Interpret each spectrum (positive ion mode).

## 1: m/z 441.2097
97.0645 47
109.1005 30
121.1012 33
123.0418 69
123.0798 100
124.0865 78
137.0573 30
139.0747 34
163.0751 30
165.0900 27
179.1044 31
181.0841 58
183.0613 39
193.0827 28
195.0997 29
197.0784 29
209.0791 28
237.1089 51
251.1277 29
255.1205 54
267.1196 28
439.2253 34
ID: Ion C20H34NaO9+, likely [M+Na]+ of C20H34O9; structure open. A better scan would help confirm this. (p = 0.71). Retention time: 633 s.
Peaks: m/z 97.0645 C6H9O+; m/z 109.1005 C8H13+; m/z 139.0747 C8H11O2+; m/z 163.0751 C10H11O2+; m/z 165.0900 C10H13O2+; m/z 179.1044 C9H16NaO2+; m/z 193.0827 C9H14NaO3+; m/z 197.0784 C8H14NaO4+; m/z 237.1089 C11H18NaO4+; m/z 251.1277 C14H19O4+ (C6H15NaO5 lost); m/z 255.1205 C11H20NaO5+ (C9H14O4 lost); m/z 267.1196 C12H20NaO5+ (C8H14O4 lost)

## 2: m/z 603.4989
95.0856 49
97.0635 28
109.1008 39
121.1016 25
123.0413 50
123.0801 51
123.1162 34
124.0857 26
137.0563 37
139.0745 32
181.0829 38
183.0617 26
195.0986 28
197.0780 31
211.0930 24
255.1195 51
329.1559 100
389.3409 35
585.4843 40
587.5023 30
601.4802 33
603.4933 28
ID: Small ions: 123.1162 C9H15+, 109.1008 C8H13+, 95.0856 C7H11+. Retention time: 620 s.

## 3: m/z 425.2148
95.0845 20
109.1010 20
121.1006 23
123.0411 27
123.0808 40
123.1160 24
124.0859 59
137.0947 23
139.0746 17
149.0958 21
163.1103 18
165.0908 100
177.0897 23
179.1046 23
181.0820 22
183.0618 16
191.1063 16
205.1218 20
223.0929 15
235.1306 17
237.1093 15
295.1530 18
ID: Ion C20H34NaO8+, likely [M+Na]+ of C20H34O8; structure open. A better scan would help confirm this. (p = 0.84). Retention time: 642 s.
Peaks: m/z 95.0845 C7H11+; m/z 109.1010 C8H13+; m/z 123.1160 C9H15+; m/z 137.0947 C9H13O+; m/z 139.0746 C8H11O2+; m/z 149.0958 C10H13O+; m/z 165.0908 C10H13O2+; m/z 177.0897 C11H13O2+; m/z 179.1046 C9H16NaO2+; m/z 183.0618 C7H12NaO4+; m/z 191.1063 C12H15O2+; m/z 205.1218 C13H17O2+; m/z 223.0929 C10H16NaO4+; m/z 235.1306 C12H20NaO3+ (C8H14O5 lost); m/z 237.1093 C11H18NaO4+ (C9H16O4 lost); m/z 295.1530 C16H23O5+ (C4H11NaO3 lost)

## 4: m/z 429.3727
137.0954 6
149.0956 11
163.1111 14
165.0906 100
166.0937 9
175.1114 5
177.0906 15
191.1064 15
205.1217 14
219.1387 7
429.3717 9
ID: Ion C29H49O2+, likely [M+H]+ of C29H48O2; structure open. (p = 0.73). Retention time: 633 s.
Ranked candidates for C29H48O2 [M+H]+: C=C(C)CCCC(C)CCCC(C)CCCC1(C)CCc2c(C)c(O)c(C)c(C)c2O1: 0.30; C=C(C)C(CCC(C)CCCC(C)C)CCC1(C)CCc2c(C)c(O)c(C)c(C)c2O1: 0.03; other: 0.67
Peaks: m/z 137.0954 C9H13O+; m/z 149.0956 C10H13O+; m/z 163.1111 C11H15O+; m/z 165.0906 C10H13O2+; m/z 175.1114 C12H15O+; m/z 177.0906 C11H13O2+; m/z 191.1064 C12H15O2+; m/z 205.1217 C13H17O2+; m/z 429.3717 C29H49O2+ (precursor)

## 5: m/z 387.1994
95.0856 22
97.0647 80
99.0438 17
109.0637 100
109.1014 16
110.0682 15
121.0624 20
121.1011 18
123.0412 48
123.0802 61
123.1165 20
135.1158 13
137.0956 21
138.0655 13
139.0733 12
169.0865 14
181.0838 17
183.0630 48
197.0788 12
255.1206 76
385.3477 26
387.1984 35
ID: Ion C17H32NaO8+, likely [M+Na]+ of C17H32O8; structure open. A better scan would help confirm this. (p = 0.72). Retention time: 644 s.
Peaks: m/z 95.0856 C7H11+; m/z 97.0647 C6H9O+; m/z 99.0438 C5H7O2+; m/z 109.0637 C7H9O+; m/z 109.1014 C8H13+; m/z 121.0624 C6H10NaO+; m/z 123.1165 C9H15+; m/z 135.1158 C10H15+; m/z 137.0956 C9H13O+; m/z 139.0733 C6H12NaO2+; m/z 181.0838 C8H14NaO3+; m/z 183.0630 C7H12NaO4+; m/z 197.0788 C8H14NaO4+ (C9H18O4 lost); m/z 255.1206 C11H20NaO5+ (C6H12O3 lost); m/z 387.1984 C17H32NaO8+ (precursor)

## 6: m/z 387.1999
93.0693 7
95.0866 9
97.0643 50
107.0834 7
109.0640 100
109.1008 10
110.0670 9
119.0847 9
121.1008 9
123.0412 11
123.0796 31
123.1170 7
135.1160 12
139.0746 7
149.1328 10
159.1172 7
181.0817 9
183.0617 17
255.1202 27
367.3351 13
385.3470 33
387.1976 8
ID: Tentative composition C17H32NaO8+. A better scan would help confirm this. (p = 0.61). Retention time: 638 s.
Peaks: m/z 93.0693 C7H9+; m/z 97.0643 C6H9O+; m/z 109.0640 C7H9O+; m/z 109.1008 C8H13+; m/z 119.0847 C9H11+; m/z 123.1170 C9H15+; m/z 135.1160 C10H15+; m/z 139.0746 C8H11O2+; m/z 149.1328 C11H17+; m/z 159.1172 C12H15+; m/z 183.0617 C7H12NaO4+; m/z 255.1202 C11H20NaO5+ (C6H12O3 lost); m/z 387.1976 C17H32NaO8+ (precursor)

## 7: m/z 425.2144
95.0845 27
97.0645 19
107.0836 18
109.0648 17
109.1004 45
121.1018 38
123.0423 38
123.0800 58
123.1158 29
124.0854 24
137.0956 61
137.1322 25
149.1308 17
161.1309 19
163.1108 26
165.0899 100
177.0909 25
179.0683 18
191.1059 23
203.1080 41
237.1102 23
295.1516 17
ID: Ion C20H34NaO8+, likely [M+Na]+ of C20H34O8; structure open. A better scan would help confirm this. (p = 0.80). Retention time: 651 s.
Peaks: m/z 95.0845 C7H11+; m/z 97.0645 C6H9O+; m/z 109.0648 C7H9O+; m/z 109.1004 C8H13+; m/z 123.1158 C9H15+; m/z 137.0956 C9H13O+; m/z 137.1322 C10H17+; m/z 163.1108 C11H15O+; m/z 165.0899 C10H13O2+; m/z 177.0909 C11H13O2+; m/z 179.0683 C8H12NaO3+; m/z 191.1059 C12H15O2+; m/z 295.1516 C14H24NaO5+ (C6H10O3 lost)

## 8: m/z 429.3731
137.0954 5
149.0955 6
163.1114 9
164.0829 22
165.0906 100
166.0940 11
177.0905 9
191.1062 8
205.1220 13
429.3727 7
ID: Ion C29H49O2+, likely [M+H]+ of C29H48O2; structure open. (p = 0.74). Retention time: 654 s.
Ranked candidates for C29H48O2 [M+H]+: C=C(C)CCCC(C)CCCC(C)CCCC1(C)CCc2c(C)c(O)c(C)c(C)c2O1: 0.30; C=C(C)C(CCC(C)CCCC(C)C)CCC1(C)CCc2c(C)c(O)c(C)c(C)c2O1: 0.03; other: 0.67
Peaks: m/z 137.0954 C9H13O+; m/z 149.0955 C10H13O+; m/z 163.1114 C11H15O+; m/z 164.0829 C10H12O2+•; m/z 165.0906 C10H13O2+; m/z 177.0905 C11H13O2+; m/z 191.1062 C12H15O2+; m/z 205.1220 C13H17O2+; m/z 429.3727 C29H49O2+ (precursor)

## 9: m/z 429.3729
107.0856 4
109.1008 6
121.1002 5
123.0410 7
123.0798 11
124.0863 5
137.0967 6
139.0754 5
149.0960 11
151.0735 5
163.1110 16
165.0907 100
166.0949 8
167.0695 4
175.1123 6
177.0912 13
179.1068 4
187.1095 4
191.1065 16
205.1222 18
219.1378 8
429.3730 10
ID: Ion C29H49O2+, likely [M+H]+ of C29H48O2; structure open. (p = 0.70). Retention time: 622 s.
Ranked candidates for C29H48O2 [M+H]+: C=C(C)CCCC(C)CCCC(C)CCCC1(C)CCc2c(C)c(O)c(C)c(C)c2O1: 0.30; C=C(C)C(CCC(C)CCCC(C)C)CCC1(C)CCc2c(C)c(O)c(C)c(C)c2O1: 0.03; other: 0.67
Peaks: m/z 107.0856 C8H11+; m/z 109.1008 C8H13+; m/z 137.0967 C9H13O+; m/z 139.0754 C8H11O2+; m/z 149.0960 C10H13O+; m/z 163.1110 C11H15O+; m/z 165.0907 C10H13O2+; m/z 175.1123 C12H15O+; m/z 177.0912 C11H13O2+; m/z 179.1068 C11H15O2+; m/z 191.1065 C12H15O2+; m/z 205.1222 C13H17O2+; m/z 219.1378 C14H19O2+; m/z 429.3730 C29H49O2+ (precursor)

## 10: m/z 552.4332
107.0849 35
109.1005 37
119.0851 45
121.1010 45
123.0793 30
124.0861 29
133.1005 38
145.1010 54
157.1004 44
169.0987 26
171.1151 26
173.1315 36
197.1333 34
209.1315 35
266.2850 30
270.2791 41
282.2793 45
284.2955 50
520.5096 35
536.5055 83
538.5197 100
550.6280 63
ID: Small ions: 173.1315 C13H17+, 157.1004 C12H13+, 145.1010 C11H13+, 133.1005 C10H13+, 124.0861 C6H10N3+, 119.0851 C9H11+, 109.1005 C8H13+, 107.0849 C8H11+. Retention time: 642 s.

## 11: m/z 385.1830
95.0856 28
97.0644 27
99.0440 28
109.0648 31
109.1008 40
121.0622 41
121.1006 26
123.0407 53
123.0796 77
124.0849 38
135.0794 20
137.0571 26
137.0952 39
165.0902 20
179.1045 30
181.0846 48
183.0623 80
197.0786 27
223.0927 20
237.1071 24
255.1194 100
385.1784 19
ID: Ion C17H30NaO8+, likely [M+Na]+ of C17H30O8; structure open. A better scan would help confirm this. (p = 0.73). Retention time: 626 s.
Peaks: m/z 95.0856 C7H11+; m/z 97.0644 C6H9O+; m/z 99.0440 C5H7O2+; m/z 109.0648 C7H9O+; m/z 109.1008 C8H13+; m/z 121.0622 C6H10NaO+; m/z 135.0794 C9H11O+; m/z 137.0952 C9H13O+; m/z 165.0902 C10H13O2+; m/z 179.1045 C9H16NaO2+; m/z 181.0846 C10H13O3+; m/z 183.0623 C7H12NaO4+; m/z 197.0786 C8H14NaO4+ (C9H16O4 lost); m/z 223.0927 C10H16NaO4+ (C7H14O4 lost); m/z 255.1194 C11H20NaO5+ (C6H10O3 lost); m/z 385.1784 C17H30NaO8+ (precursor)

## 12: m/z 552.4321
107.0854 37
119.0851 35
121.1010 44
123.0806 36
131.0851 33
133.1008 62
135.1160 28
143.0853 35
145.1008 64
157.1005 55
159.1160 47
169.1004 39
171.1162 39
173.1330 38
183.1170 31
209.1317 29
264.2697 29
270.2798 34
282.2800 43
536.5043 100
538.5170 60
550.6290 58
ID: Small ions: 171.1162 C13H15+, 169.1004 C13H13+, 159.1160 C12H15+, 157.1005 C12H13+, 145.1008 C11H13+, 143.0853 C11H11+, 135.1160 C10H15+, 133.1008 C10H13+, 131.0851 C10H11+, 119.0851 C9H11+, 107.0854 C8H11+. Retention time: 640 s.

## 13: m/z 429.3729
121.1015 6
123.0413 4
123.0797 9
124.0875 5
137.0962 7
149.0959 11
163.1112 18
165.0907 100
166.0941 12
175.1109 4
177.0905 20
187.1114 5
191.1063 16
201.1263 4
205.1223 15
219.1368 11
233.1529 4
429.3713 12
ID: Tentative composition C29H49O2+. (p = 0.58). Retention time: 624 s.
Ranked candidates: Cc1c(C)c2c(c(C)c1O)C=CC(C)(CCCC(C)CCCC(C)CCCC(C)C)O2 as [M+H]+: 0.30; Tocopherylquinone, CC1=C(C)C(=O)C(CCC(C)(O)CCCC(C)CCCC(C)CCCC(C)C)=C(C)C1=O as [M+H-H2O]+: 0.07; other: 0.63
Peaks: m/z 137.0962 C9H13O+; m/z 149.0959 C10H13O+; m/z 163.1112 C11H15O+; m/z 165.0907 C10H13O2+; m/z 175.1109 C12H15O+; m/z 177.0905 C11H13O2+; m/z 187.1114 C13H15O+; m/z 191.1063 C12H15O2+; m/z 201.1263 C14H17O+; m/z 205.1223 C13H17O2+; m/z 219.1368 C14H19O2+; m/z 233.1529 C15H21O2+ (C14H28 lost); m/z 429.3713 C29H49O2+ (precursor)

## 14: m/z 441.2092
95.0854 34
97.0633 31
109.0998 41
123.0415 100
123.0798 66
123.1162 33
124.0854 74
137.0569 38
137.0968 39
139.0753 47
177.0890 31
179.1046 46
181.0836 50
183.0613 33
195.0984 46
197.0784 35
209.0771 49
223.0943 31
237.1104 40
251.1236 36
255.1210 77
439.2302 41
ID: Ion C20H34NaO9+, likely [M+Na]+ of C20H34O9; structure open. A better scan would help confirm this. (p = 0.79). Retention time: 628 s.
Peaks: m/z 95.0854 C7H11+; m/z 123.1162 C9H15+; m/z 139.0753 C8H11O2+; m/z 177.0890 C9H14NaO2+; m/z 179.1046 C9H16NaO2+; m/z 181.0836 C8H14NaO3+; m/z 183.0613 C7H12NaO4+; m/z 195.0984 C9H16NaO3+; m/z 197.0784 C8H14NaO4+; m/z 223.0943 C10H16NaO4+

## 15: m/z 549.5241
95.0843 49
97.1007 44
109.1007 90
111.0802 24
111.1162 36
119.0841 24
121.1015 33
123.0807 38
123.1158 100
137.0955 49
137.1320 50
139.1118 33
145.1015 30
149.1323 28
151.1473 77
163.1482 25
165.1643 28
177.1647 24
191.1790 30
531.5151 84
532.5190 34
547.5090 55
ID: Small ions: 163.1482 C12H19+, 151.1473 C11H19+, 149.1323 C11H17+, 139.1118 C9H15O+, 137.1320 C10H17+, 137.0955 C9H13O+, 111.1162 C8H15+, 111.0802 C7H11O+, 109.1007 C8H13+, 97.1007 C7H13+. Retention time: 654 s.

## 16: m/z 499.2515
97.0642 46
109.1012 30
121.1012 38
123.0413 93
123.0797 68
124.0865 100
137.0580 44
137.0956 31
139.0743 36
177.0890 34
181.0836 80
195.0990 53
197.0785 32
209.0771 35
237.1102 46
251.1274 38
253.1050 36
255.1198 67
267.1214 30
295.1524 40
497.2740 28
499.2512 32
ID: Tentative composition C23H40NaO10+. (p = 0.56). Retention time: 632 s.
Peaks: m/z 97.0642 C6H9O+; m/z 109.1012 C8H13+; m/z 137.0956 C9H13O+; m/z 139.0743 C8H11O2+; m/z 177.0890 C9H14NaO2+; m/z 181.0836 C8H14NaO3+; m/z 195.0990 C9H16NaO3+; m/z 197.0785 C8H14NaO4+; m/z 251.1274 C14H19O4+; m/z 255.1198 C11H20NaO5+; m/z 267.1214 C14H19O5+; m/z 295.1524 C16H23O5+; m/z 499.2512 C23H40NaO10+ (precursor)

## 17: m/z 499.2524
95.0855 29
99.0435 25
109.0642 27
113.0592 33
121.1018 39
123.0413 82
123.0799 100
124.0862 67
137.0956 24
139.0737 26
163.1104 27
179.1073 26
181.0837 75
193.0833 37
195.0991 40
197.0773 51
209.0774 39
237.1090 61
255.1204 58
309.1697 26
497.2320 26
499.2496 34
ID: Tentative composition C23H40NaO10+. (p = 0.56). Retention time: 635 s.
Peaks: m/z 95.0855 C7H11+; m/z 99.0435 C5H7O2+; m/z 109.0642 C7H9O+; m/z 113.0592 C6H9O2+; m/z 137.0956 C9H13O+; m/z 163.1104 C11H15O+; m/z 181.0837 C8H14NaO3+; m/z 193.0833 C9H14NaO3+; m/z 195.0991 C9H16NaO3+; m/z 197.0773 C8H14NaO4+; m/z 237.1090 C11H18NaO4+; m/z 255.1204 C11H20NaO5+; m/z 309.1697 C17H25O5+ (C6H15NaO5 lost); m/z 499.2496 C23H40NaO10+ (precursor)

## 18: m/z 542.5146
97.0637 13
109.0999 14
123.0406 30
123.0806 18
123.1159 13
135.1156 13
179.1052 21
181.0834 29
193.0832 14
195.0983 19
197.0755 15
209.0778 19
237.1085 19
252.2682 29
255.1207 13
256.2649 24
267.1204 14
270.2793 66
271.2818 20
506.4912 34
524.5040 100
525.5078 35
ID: Ion C33H68NO4+, likely [M+H]+ of C33H67NO4; structure open. Retention time: 625 s.

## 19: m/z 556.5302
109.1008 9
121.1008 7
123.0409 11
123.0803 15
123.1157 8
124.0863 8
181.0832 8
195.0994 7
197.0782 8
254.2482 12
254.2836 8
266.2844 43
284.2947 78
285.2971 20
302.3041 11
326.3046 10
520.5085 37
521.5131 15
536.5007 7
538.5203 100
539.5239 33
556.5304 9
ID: Ion formula C34H70NO4+; adduct and structure open. (p = 1.00). Retention time: 646 s.
Peaks: m/z 109.1008 C8H13+; m/z 123.1157 C9H15+; m/z 254.2482 C16H32NO+; m/z 254.2836 C17H36N+; m/z 266.2844 C18H36N+; m/z 284.2947 C18H38NO+; m/z 302.3041 C18H40NO2+; m/z 326.3046 C20H40NO2+; m/z 520.5085 C34H66NO2+ (2 H2O lost); m/z 556.5304 C34H70NO4+ (precursor)

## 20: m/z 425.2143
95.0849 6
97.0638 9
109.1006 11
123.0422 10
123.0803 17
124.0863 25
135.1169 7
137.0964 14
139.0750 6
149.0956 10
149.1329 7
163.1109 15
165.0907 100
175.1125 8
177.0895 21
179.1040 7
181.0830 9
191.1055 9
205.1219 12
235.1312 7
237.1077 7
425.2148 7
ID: Ion C20H34NaO8+, likely [M+Na]+ of C20H34O8; structure open. A better scan would help confirm this. (p = 0.81). Retention time: 640 s.
Peaks: m/z 95.0849 C7H11+; m/z 97.0638 C6H9O+; m/z 109.1006 C8H13+; m/z 135.1169 C10H15+; m/z 137.0964 C9H13O+; m/z 139.0750 C8H11O2+; m/z 149.0956 C10H13O+; m/z 149.1329 C11H17+; m/z 163.1109 C11H15O+; m/z 165.0907 C10H13O2+; m/z 177.0895 C11H13O2+; m/z 179.1040 C9H16NaO2+; m/z 181.0830 C8H14NaO3+; m/z 191.1055 C12H15O2+; m/z 205.1219 C13H17O2+; m/z 425.2148 C20H34NaO8+ (precursor)

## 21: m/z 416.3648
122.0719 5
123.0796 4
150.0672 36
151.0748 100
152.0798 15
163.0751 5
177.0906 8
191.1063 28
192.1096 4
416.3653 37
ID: Candidate ion formulas, none certain: C24H51NO2P+, score 0.21. Retention time: 641 s.

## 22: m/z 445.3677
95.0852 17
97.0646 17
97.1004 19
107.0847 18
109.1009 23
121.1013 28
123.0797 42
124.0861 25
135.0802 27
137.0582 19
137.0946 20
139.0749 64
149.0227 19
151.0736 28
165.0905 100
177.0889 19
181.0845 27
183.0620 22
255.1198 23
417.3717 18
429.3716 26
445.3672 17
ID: Tentative composition C29H49O3+. A better scan would help confirm this. (p = 0.80). Retention time: 631 s.
Peaks: m/z 95.0852 C7H11+; m/z 97.0646 C6H9O+; m/z 97.1004 C7H13+; m/z 107.0847 C8H11+; m/z 109.1009 C8H13+; m/z 135.0802 C9H11O+; m/z 139.0749 C8H11O2+; m/z 149.0227 C8H5O3+; m/z 165.0905 C10H13O2+; m/z 181.0845 C10H13O3+; m/z 417.3717 C28H49O2+ (CO lost); m/z 445.3672 C29H49O3+ (precursor)

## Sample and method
Organism listed for the study: Homo sapiens
MS platform: maXis
Method: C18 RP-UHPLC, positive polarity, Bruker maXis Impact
Extract: ethanol
Dataset: CIAO C18-LC-MS/MS Positive Polarity
Keywords: fecal, plasma, food
